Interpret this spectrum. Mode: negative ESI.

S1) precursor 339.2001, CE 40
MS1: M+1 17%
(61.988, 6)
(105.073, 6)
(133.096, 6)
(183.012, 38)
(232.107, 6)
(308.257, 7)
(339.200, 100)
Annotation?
Tentative formulas, best first: C19H31O3S- (33% of fragment height). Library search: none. tR 23.2 min.

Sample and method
MS platform: Thermo Q Exactive HF-X Orbitrap
Study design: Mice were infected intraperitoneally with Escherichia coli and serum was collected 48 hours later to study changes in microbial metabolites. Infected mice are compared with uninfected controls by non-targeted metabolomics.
Run type: pooled QC
Method: negative ion data-dependent MS/MS
Sample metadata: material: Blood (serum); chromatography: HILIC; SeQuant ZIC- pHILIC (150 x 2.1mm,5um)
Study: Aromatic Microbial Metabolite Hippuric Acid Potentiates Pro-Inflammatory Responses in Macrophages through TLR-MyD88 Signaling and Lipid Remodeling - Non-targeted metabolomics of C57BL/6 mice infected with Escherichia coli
